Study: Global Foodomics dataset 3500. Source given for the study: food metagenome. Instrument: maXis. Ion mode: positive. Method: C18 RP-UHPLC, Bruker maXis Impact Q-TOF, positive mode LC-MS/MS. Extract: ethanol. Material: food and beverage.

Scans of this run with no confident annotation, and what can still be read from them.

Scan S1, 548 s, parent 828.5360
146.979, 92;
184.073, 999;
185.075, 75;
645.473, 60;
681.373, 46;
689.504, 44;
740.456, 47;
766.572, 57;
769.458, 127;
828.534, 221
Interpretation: Tentative composition C44H79NO11P+.
Structure candidates for C44H78NO11P [M+H]+, most likely first: CCCCCC=CCC1C(=CC2OC2CCCC(=O)OC(COC(=O)CCCCCCCCCCCCCCC)COP(=O)([O-])OCC[N+](C)(C)C)C(=O)CC1O (41%); not listed (59%)

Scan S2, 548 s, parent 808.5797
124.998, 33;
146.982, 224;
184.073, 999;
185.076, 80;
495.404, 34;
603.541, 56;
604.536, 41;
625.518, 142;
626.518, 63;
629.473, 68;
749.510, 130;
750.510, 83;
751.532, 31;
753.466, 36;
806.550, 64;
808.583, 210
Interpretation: A weak lead: PC 38:6, C46H80NO8P, [M+H]+. What was isolated is the M+2 isotope of that ion.

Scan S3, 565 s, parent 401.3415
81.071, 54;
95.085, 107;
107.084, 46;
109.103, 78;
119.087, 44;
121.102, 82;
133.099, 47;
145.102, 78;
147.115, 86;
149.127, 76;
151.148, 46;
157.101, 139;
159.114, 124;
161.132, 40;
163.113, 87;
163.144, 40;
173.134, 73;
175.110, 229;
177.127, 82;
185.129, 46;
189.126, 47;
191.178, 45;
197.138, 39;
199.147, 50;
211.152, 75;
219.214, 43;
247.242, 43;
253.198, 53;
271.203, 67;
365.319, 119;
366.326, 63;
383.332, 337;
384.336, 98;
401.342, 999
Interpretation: C27H45O2+; most likely C27H44O2 as [M+H]+. No structure assigned. Likely class: Steroids and steroid derivatives. A better scan would help confirm this.
Structure candidates for C27H44O2 [M+H]+, most likely first: alfacalcidol, C=C1C(=CC=C2CCCC3(C)C2CCC3C(C)CCCC(C)C)CC(O)CC1O (29%); 7-Oxocholesterol, CC(C)CCCC(C)C1CCC2C3C(=O)C=C4CC(O)CCC4(C)C3CCC12C (8%); cholesta-5,7-dien-3beta,24S-diol, CC(C)C(O)CCC(C)C1CCC2C3=CC=C4CC(O)CCC4(C)C3CCC21C (6%); not listed (57%)

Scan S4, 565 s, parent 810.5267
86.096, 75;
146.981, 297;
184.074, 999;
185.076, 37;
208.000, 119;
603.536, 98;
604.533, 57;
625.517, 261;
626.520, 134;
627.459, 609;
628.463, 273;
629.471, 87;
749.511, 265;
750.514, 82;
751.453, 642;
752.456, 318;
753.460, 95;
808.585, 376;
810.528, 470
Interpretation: Tentative composition C42H78NNaO10P+. Likely class: Glycerophospholipids.

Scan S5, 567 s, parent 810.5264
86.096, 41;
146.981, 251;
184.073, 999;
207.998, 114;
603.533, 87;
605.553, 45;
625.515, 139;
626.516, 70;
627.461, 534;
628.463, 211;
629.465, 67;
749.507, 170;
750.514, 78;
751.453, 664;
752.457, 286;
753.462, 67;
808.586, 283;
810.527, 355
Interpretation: Tentative composition C42H78NNaO10P+. Likely class: Glycerophospholipids.

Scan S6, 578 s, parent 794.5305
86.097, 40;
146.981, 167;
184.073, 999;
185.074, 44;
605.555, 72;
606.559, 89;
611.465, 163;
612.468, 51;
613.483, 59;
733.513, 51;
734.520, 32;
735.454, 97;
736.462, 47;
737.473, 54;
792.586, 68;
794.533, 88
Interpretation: Tentative composition C42H78NNaO9P+. Another ion of the same compound would help confirm this.

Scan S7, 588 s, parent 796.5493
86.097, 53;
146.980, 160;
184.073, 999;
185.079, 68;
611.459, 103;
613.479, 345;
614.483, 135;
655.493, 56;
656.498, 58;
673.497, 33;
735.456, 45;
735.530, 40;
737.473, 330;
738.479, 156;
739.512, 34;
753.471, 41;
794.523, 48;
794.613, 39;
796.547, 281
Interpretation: Tentative composition C42H80NNaO9P+.

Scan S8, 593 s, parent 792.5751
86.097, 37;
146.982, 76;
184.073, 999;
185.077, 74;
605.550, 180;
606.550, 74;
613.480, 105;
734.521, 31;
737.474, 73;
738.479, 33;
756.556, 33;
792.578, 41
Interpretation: Tentative composition C42H83NO10P+. The call may need more than this one scan.

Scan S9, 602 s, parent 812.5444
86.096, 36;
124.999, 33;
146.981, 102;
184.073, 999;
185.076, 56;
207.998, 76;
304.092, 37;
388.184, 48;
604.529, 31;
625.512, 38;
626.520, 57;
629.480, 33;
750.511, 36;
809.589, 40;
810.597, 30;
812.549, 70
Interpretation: A weak lead: PC 36:5;O2, C44H78NO10P, [M+H]+. A better scan would help confirm this.

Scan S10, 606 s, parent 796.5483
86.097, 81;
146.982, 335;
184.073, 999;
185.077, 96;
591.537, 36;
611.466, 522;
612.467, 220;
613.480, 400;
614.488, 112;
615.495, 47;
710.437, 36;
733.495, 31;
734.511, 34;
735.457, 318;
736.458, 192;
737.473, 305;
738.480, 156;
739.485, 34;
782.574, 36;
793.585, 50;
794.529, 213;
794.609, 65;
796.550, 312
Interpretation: Tentative composition C42H80NNaO9P+.

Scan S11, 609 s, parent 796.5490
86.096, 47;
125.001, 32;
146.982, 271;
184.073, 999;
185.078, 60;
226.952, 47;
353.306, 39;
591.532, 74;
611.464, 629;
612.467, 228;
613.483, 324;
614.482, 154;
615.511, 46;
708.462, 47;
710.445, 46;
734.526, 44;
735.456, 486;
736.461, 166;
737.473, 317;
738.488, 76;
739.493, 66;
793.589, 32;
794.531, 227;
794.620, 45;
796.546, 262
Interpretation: Tentative composition C42H80NNaO9P+.

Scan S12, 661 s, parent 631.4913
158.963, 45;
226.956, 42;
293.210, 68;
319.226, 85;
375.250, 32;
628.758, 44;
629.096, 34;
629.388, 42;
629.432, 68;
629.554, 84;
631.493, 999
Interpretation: Tentative composition C37H68NaO6+. A better scan would help confirm this.

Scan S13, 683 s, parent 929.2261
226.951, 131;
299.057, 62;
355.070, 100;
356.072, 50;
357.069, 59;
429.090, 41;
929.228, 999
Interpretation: Likely siloxane background ion. A better scan would help confirm this.

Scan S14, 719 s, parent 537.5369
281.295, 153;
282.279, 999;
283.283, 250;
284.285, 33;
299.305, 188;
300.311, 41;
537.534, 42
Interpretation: Tentatively N-[2-(hexadecanoylamino)ethyl]hexadecanamide, CCCCCCCCCCCCCCCC(=O)NCCNC(=O)CCCCCCCCCCCCCCC or a related isomer (C34H68N2O2, [M+H]+). Likely class: Fatty Acyls.
Structure candidates for C34H68N2O2 [M+H]+, most likely first: N-[2-(hexadecanoylamino)ethyl]hexadecanamide, CCCCCCCCCCCCCCCC(=O)NCCNC(=O)CCCCCCCCCCCCCCC (68%); not listed (32%)

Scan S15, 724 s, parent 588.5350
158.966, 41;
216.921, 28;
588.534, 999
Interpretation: Likely inorganic or metal-containing ion. A better scan would help confirm this.

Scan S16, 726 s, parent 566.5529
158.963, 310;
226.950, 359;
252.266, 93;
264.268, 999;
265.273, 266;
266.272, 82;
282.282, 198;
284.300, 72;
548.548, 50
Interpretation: Ion formula C36H72NO3+; adduct and structure open. A better scan would help confirm this.

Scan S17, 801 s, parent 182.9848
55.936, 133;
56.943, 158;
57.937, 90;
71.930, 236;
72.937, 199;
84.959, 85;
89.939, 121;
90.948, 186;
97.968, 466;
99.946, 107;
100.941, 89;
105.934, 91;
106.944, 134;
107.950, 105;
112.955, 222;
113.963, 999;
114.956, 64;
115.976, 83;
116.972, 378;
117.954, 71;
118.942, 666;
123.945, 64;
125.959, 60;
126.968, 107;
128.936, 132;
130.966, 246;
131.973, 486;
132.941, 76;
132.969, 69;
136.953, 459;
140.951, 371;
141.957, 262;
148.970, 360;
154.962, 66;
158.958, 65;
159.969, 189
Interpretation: Likely inorganic or metal-containing ion.

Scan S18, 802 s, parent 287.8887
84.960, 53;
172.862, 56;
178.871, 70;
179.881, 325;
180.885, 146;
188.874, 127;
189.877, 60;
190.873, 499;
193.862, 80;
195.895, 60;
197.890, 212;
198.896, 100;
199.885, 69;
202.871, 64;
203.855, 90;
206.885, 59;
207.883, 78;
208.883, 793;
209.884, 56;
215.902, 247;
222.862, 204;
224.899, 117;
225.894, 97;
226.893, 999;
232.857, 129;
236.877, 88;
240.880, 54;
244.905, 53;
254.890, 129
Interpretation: Likely inorganic or metal-containing ion.
